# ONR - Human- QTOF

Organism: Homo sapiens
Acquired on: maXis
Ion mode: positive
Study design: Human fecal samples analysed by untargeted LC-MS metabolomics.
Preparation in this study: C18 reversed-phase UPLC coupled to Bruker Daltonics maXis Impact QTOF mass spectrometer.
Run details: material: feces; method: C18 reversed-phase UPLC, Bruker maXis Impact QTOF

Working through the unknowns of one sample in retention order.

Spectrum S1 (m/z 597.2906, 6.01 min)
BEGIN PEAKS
197.0772 | 0.04 <C8H14NaO4+>
211.0950 | 0.04
227.1256 | 0.03
409.1831 | 0.15
410.1839 | 0.04
423.1997 | 0.15
424.1998 | 0.04
437.2166 | 0.06
595.3445 | 0.09
597.2900 | 1.00 <precursor>
END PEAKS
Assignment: Tentative composition C28H46NaO12+.

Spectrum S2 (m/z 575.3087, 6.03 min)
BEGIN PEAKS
125.0962 | 0.31 <C8H13O+>
171.1012 | 0.31 <C9H15O3+>
189.1130 | 0.17 <C9H17O4+>
213.1128 | 0.26 <C11H17O4+>
227.1280 | 1.00 <C12H19O4+>
245.1389 | 0.16 <C12H21O5+>
369.1919 | 0.15 <C19H29O7+>
383.2067 | 0.15 <C20H31O7+>
387.2003 | 0.28 <C19H31O8+>
573.3015 | 0.18
END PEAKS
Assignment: Tentative composition C28H47O12+.

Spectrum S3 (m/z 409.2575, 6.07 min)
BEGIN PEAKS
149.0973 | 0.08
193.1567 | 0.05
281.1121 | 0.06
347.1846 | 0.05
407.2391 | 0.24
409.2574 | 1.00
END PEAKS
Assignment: Tentative composition C21H38NaO6+. A better scan would help confirm this.

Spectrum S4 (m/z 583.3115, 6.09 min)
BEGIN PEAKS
211.0956 | 0.04
227.1288 | 0.05 <C12H19O4+>
395.2040 | 0.12
409.2198 | 0.07
423.1995 | 0.07 <C20H32NaO8+>
437.2148 | 0.04 <C21H34NaO8+>
580.3571 | 0.06
581.3317 | 0.06
581.3661 | 0.07
583.3105 | 1.00 <precursor>
END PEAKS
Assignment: Tentative composition C28H48NaO11+.

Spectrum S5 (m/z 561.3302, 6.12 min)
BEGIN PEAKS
125.0971 | 0.87 <C8H13O+>
157.0856 | 0.67 <C8H13O3+>
171.1015 | 0.93 <C9H15O3+>
189.1123 | 0.52 <C9H17O4+>
213.1123 | 0.66 <C11H17O4+>
227.1280 | 1.00 <C12H19O4+>
245.1370 | 0.41 <C12H21O5+>
355.2147 | 0.40 <C19H31O6+>
373.2245 | 0.59 <C19H33O7+>
559.3256 | 0.72
END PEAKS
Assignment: Tentative composition C28H49O11+.

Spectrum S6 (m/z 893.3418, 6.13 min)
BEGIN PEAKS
137.0591 | 0.17 <C8H9O2+>
145.0282 | 0.15 <C9H5O2+>
177.0546 | 1.00 <C10H9O3+>
178.0581 | 0.15
201.0560 | 0.07 <C12H9O3+>
203.1066 | 0.09 <C13H15O2+>
355.1208 | 0.07
381.1724 | 0.04
890.4852 | 0.06
891.4728 | 0.04
END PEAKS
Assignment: C50H53O15+; most likely C50H52O15 as [M+H]+. No structure assigned. (p = 0.80)

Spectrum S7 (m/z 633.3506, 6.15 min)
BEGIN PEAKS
125.0968 | 0.39 <C8H13O+>
155.1063 | 0.27 <C9H15O2+>
171.1024 | 0.54 <C9H15O3+>
189.1120 | 0.42 <C9H17O4+>
227.1287 | 1.00 <C12H19O4+>
245.1381 | 0.38 <C12H21O5+>
415.2353 | 0.28 <C21H35O8+>
427.2352 | 0.29 <C22H35O8+>
445.2449 | 0.44 <C22H37O9+>
631.3561 | 0.27
END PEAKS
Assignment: Tentative composition C31H53O13+. A better scan would help confirm this. (p = 0.71)

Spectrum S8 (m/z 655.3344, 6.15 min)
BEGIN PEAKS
109.1020 | 0.04 <C8H13+>
125.0948 | 0.05
211.0932 | 0.08 <C9H16NaO4+>
227.1252 | 0.04 <C10H20NaO4+>
437.2162 | 0.07
439.2314 | 0.04
467.2311 | 0.15
652.3550 | 0.07
653.3561 | 0.18
655.3344 | 1.00 <precursor>
END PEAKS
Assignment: Tentative composition C31H52NaO13+. (p = 0.56)

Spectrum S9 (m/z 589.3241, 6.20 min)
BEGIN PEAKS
125.0961 | 0.34 <C8H13O+>
157.0860 | 0.32 <C8H13O3+>
171.1015 | 0.54 <C9H15O3+>
189.1121 | 0.28 <C9H17O4+>
213.1121 | 0.42 <C11H17O4+>
227.1281 | 1.00 <C12H19O4+>
383.2076 | 0.50 <C20H31O7+>
397.2244 | 0.27 <C21H33O7+>
401.2191 | 0.47 <C20H33O8+>
415.2335 | 0.27 <C21H35O8+>
END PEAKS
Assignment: Tentative composition C29H49O12+.

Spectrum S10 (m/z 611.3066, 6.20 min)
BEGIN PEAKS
197.0783 | 0.03 <C8H14NaO4+>
211.0939 | 0.08 <C9H16NaO4+>
213.1117 | 0.02
227.1288 | 0.04 <C12H19O4+>
423.2012 | 0.21
424.2046 | 0.06
437.2163 | 0.11
438.2230 | 0.02
609.3241 | 0.02
611.3068 | 1.00 <precursor>
END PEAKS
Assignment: Tentative composition C29H48NaO12+.

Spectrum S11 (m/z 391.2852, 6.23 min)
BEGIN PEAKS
145.1009 | 0.62 <C11H13+>
147.1172 | 0.18 <C11H15+>
149.1319 | 0.20 <C11H17+>
159.1173 | 0.16 <C12H15+>
199.1481 | 0.26 <C15H19+>
215.1800 | 0.21 <C16H23+>
309.2582 | 1.00 <C23H33+ (CH6O4 lost)>
310.2615 | 0.17
337.2530 | 0.29 <C24H33O+ (3 H2O lost)>
355.2640 | 0.41 <C24H35O2+ (2 H2O lost)>
END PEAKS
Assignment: [M+H]+ of C24H38O4; best candidate, uncertain: 12-Ketolithocholic acid, CC(CCC(=O)O)C1CCC2C3CCC4CC(O)CCC4(C)C3CC(=O)C12C. (p = 0.56).
Possible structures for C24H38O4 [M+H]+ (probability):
- 56% 12-Ketolithocholic acid, CC(CCC(=O)O)C1CCC2C3CCC4CC(O)CCC4(C)C3CC(=O)C12C
- 5% CC(CC(O)C(=O)O)C1CCC2C3CCC4CCCCC4(C)C3CC(=O)C12C
- 4% 7beta-Hydroxy-12-oxo-5beta-cholan-24-oic Acid, CC(CCC(=O)O)C1CCC2C3C(O)CC4CCCCC4(C)C3CC(=O)C12C
- 35% other

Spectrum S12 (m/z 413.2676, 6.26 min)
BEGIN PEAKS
131.0850 | 0.03
141.0911 | 0.04 <C8H13O2+>
145.1007 | 0.06
153.0926 | 0.03 <C9H13O2+>
161.1336 | 0.04 <C12H17+>
215.1417 | 0.04
227.1263 | 0.04
369.1891 | 0.03
411.2404 | 0.04
413.2675 | 1.00 <precursor>
END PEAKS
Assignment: [M+Na]+ of C24H38O4; best candidate, uncertain: 12-Ketolithocholic acid, CC(CCC(=O)O)C1CCC2C3CCC4CC(O)CCC4(C)C3CC(=O)C12C. Another ion of the same compound would help confirm this. (p = 0.52)

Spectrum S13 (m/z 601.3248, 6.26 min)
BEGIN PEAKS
123.0809 | 0.30 <C8H11O+>
125.0962 | 0.25 <C8H13O+>
153.0908 | 0.15 <C9H13O2+>
171.1008 | 0.31 <C9H15O3+>
189.1126 | 0.29 <C9H17O4+>
227.1288 | 1.00 <C12H19O4+>
397.2227 | 0.31 <C21H33O7+>
413.2180 | 0.60 <C21H33O8+>
414.2215 | 0.17
583.3090 | 0.30 <C30H47O11+ (H2O lost)>
END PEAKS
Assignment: C30H49O12+; most likely C30H48O12 as [M+H]+. No structure assigned. A better scan would help confirm this. (p = 0.82)

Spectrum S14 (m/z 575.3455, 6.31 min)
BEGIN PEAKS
97.1022 | 0.24 <C7H13+>
125.0957 | 0.64 <C8H13O+>
171.1019 | 0.83 <C9H15O3+>
189.1124 | 0.55 <C9H17O4+>
227.1277 | 1.00 <C12H19O4+>
245.1383 | 0.29 <C12H21O5+>
369.2288 | 0.45 <C20H33O6+>
387.2403 | 0.72 <C20H35O7+>
415.2340 | 0.32 <C21H35O8+>
557.3350 | 0.24 <C29H49O10+ (H2O lost)>
END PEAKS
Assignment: Tentative composition C29H51O11+.

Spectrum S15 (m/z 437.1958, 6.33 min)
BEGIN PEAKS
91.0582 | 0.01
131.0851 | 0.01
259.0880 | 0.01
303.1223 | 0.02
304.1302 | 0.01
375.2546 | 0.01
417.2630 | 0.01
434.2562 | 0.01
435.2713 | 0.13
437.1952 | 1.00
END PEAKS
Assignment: Tentative composition C24H30NaO6+. A better scan would help confirm this.

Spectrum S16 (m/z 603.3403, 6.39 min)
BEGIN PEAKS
125.0963 | 0.38 <C8H13O+>
153.0909 | 0.17 <C9H13O2+>
171.1016 | 0.49 <C9H15O3+>
189.1125 | 0.24 <C9H17O4+>
227.1279 | 1.00 <C12H19O4+>
228.1315 | 0.15
397.2233 | 0.53 <C21H33O7+>
398.2261 | 0.14
415.2341 | 0.53 <C21H35O8+>
416.2382 | 0.14
END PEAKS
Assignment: Tentative composition C30H51O12+.

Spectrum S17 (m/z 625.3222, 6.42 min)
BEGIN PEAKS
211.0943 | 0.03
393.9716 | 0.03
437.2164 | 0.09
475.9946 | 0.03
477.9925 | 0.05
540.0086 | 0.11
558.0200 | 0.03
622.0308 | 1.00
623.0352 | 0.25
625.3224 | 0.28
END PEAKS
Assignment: Tentative composition C30H50NaO12+. A better scan would help confirm this. Much of the strong signal is not assigned to this ion.

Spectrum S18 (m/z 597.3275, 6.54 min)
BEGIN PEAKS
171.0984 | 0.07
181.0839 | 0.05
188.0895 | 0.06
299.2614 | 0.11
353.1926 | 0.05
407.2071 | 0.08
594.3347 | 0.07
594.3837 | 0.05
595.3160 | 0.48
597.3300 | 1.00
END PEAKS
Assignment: Tentative composition C29H50NaO11+. Another ion of the same compound would help confirm this.

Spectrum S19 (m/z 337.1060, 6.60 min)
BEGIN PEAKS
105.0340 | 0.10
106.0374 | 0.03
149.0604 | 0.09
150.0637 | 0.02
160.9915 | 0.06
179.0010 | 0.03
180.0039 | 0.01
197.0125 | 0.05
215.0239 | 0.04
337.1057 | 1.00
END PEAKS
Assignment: Likely Diethylene glycol dibenzoate, O=C(OCCOCCOC(=O)c1ccccc1)c1ccccc1 (C18H18O5, [M+Na]+).

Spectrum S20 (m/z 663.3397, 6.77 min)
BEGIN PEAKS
211.0951 | 0.04
227.1296 | 0.05 <C12H19O4+>
249.1117 | 0.19
250.1120 | 0.02
437.2156 | 0.11
438.2196 | 0.04
475.2302 | 0.25
476.2372 | 0.06
661.3760 | 0.08
663.3399 | 1.00 <precursor>
END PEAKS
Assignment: Tentative composition C33H52NaO12+. (p = 0.57)

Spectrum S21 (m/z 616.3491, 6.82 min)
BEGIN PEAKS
140.0709 | 0.20 <C7H10NO2+>
188.0922 | 0.47 <C8H14NO4+>
227.1275 | 0.21 <C12H19O4+>
313.2733 | 1.00 <C19H37O3+>
314.2793 | 0.18
393.9716 | 0.21
437.2064 | 0.22
514.2947 | 0.19 <C26H45NO7P+>
532.3051 | 0.29 <C26H47NO8P+ (CH8O4 lost)>
540.0116 | 0.29
END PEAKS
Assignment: C27H55NO12P+; most likely C27H54NO12P as [M+H]+. No structure assigned. Class: Glycerophospholipids. (p = 0.85).
Possible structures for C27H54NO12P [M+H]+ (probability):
- 41% CCCCCCCCCCCCCCCC(=O)OCC(O)COP(=O)(O)OCCNCC1(O)OCC(O)C(O)C1O
- 13% CCCCCCCCCCCCCCCC(=O)OC(CO)COP(=O)(O)OCCNCC1(O)OCC(O)C(O)C1O
- 46% other

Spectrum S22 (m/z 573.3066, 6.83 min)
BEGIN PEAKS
95.0864 | 0.05 <C7H11+>
125.0969 | 0.09 <C8H13O+>
155.0096 | 0.09 <C3H8O5P+>
184.0731 | 0.15
227.1290 | 0.10 <C12H19O4+>
313.2743 | 1.00 <C19H37O3+>
314.2776 | 0.36
415.2262 | 0.06
570.3370 | 0.08
571.3221 | 0.07
END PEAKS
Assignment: A weak lead: LPI 16:0, C25H49O12P, [M+H]+. (p = 0.58)

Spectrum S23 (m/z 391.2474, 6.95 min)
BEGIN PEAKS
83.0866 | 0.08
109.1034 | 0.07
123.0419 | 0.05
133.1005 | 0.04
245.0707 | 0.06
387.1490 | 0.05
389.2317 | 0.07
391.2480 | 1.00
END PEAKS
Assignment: Tentative composition C21H36NaO5+. A better scan would help confirm this.

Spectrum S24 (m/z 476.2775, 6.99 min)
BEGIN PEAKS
120.9668 | 0.08 <C2H2O4P+>
195.0033 | 0.10
313.2737 | 0.30 <C19H37O3+>
314.2802 | 0.07
353.2696 | 0.07
387.1539 | 0.07
415.2253 | 0.13 <C19H37NaO6P+ (C2H7NO lost)>
416.2269 | 0.10
433.2332 | 1.00 <C19H39NaO7P+ (C2H5N lost)>
434.2400 | 0.33
END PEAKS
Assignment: A weak lead: LPE 16:0, C21H44NO7P, [M+Na]+. (p = 0.59)

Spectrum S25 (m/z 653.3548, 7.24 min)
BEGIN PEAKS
97.1005 | 0.04 <C7H13+>
153.0902 | 0.04
211.0961 | 0.06
239.1259 | 0.09
437.2108 | 0.10 <C21H34NaO8+>
438.2203 | 0.08
465.2490 | 0.15
650.3975 | 0.07
651.3857 | 0.14
653.3536 | 1.00 <precursor>
END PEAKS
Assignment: C32H54NaO12+; most likely C32H54O12 as [M+Na]+. No structure assigned. Another ion of the same compound would help confirm this. (p = 0.74)

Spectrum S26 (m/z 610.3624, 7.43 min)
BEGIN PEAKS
177.1118 | 0.05
214.1450 | 0.04 <C11H20NO3+>
365.1340 | 0.06
565.9967 | 0.04
566.3434 | 0.09
607.3624 | 0.09
607.3905 | 0.10
608.0222 | 0.06
608.3613 | 0.12
610.3625 | 1.00 <precursor>
END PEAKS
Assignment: Tentative composition C33H48N5O6+. Another ion of the same compound would help confirm this. (p = 0.53)

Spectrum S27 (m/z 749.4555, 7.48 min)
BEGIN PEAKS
121.0657 | 0.02 <C8H9O+>
149.1329 | 0.02 <C11H17+>
163.1485 | 0.02 <C12H19+>
177.1136 | 0.02
249.1847 | 0.02 <C16H25O2+>
341.2870 | 0.02 <C24H37O+>
359.2976 | 0.14 <C24H39O2+>
683.4136 | 0.03 <C40H59O9+ (CH6O3 lost)>
747.4374 | 0.05
749.4526 | 1.00 <precursor>
END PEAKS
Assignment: Tentative composition C41H65O12+. A better scan would help confirm this. (p = 0.53)

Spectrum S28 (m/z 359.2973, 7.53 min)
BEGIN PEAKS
95.0875 | 0.75 <C7H11+>
107.0862 | 0.54 <C8H11+>
109.1025 | 0.58 <C8H13+>
121.1027 | 0.77 <C9H13+>
133.1012 | 0.39 <C10H13+>
135.1177 | 1.00 <C10H15+>
147.1175 | 0.42 <C11H15+>
149.1337 | 0.94 <C11H17+>
163.1492 | 0.55 <C12H19+>
359.2962 | 0.37 <precursor>
END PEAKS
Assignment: [M+H-H2O]+ of C24H40O3; best candidate, uncertain: Lithocholic acid, CC(CCC(=O)O)C1CCC2C3CCC4CC(O)CCC4(C)C3CCC12C. (p = 0.60).
Possible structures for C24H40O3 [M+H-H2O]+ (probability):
- 60% Lithocholic acid, CC(CCC(=O)O)C1CCC2C3CCC4CC(O)CCC4(C)C3CCC12C
- 4% CC(CCC(=O)O)C1CCC2C3CCC4CCCC(O)C4(C)C3CCC12C
- 3% 7alpha-Hydroxy-5beta-cholan-24-oic Acid, CC(CCC(=O)O)C1CCC2C3C(O)CC4CCCCC4(C)C3CCC12C
- 33% other

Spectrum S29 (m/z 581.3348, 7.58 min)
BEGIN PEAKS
125.0959 | 0.03 <C8H13O+>
171.1031 | 0.04 <C9H15O3+>
211.0950 | 0.11
227.1296 | 0.06 <C12H19O4+>
371.2462 | 0.07 <C20H35O6+>
393.2275 | 0.27
394.2307 | 0.06
437.2184 | 0.11 <C21H34NaO8+>
579.3204 | 0.08
581.3339 | 1.00 <precursor>
END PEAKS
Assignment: Tentative composition C29H50NaO10+.

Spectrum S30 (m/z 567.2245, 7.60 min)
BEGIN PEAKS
163.0770 | 0.02 <C10H11O2+>
347.1134 | 0.22
348.1153 | 0.05
445.1883 | 0.16
446.1891 | 0.05
507.2892 | 0.02
563.8608 | 0.02
564.3631 | 0.07
565.3622 | 0.07
567.2250 | 1.00 <precursor>
END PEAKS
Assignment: C29H36NaO10+; most likely C29H36O10 as [M+Na]+. No structure assigned. A better scan would help confirm this. (p = 0.75)

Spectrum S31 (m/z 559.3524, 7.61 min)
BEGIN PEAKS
125.0964 | 0.65 <C8H13O+>
171.1025 | 0.76 <C9H15O3+>
189.1135 | 0.31 <C9H17O4+>
227.1293 | 1.00 <C12H19O4+>
228.1324 | 0.18
371.2455 | 0.70 <C20H35O6+>
372.2494 | 0.21
397.2254 | 0.38 <C21H33O7+>
415.2357 | 0.33 <C21H35O8+>
541.3446 | 0.22
END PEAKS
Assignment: Tentative composition C29H51O10+.

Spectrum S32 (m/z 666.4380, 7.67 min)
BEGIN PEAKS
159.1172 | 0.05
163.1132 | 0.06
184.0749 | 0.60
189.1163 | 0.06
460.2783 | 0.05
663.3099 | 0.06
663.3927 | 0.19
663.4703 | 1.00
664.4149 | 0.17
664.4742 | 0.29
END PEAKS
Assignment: Tentative composition C33H65NO10P+. A better scan would help confirm this. Much of the strong signal is not assigned to this ion.

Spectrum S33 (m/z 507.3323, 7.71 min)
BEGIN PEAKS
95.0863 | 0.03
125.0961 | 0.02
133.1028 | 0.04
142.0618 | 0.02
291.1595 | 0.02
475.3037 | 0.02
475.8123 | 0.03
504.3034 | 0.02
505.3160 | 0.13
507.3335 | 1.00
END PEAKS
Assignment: Tentative composition C27H48NaO7+. A better scan would help confirm this.

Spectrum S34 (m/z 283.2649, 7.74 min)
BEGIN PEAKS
81.0710 | 0.53 <C6H9+>
83.0872 | 0.66 <C6H11+>
93.0707 | 0.67 <C7H9+>
95.0858 | 0.75 <C7H11+>
97.0660 | 0.54 <C6H9O+>
97.1016 | 0.51 <C7H13+>
107.0858 | 1.00 <C8H11+>
121.1024 | 0.97 <C9H13+>
135.1165 | 0.61 <C10H15+>
149.1333 | 0.47 <C11H17+>
END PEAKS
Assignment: C18H35O2+; most likely C18H34O2 as [M+H]+. No structure assigned. (p = 0.85)
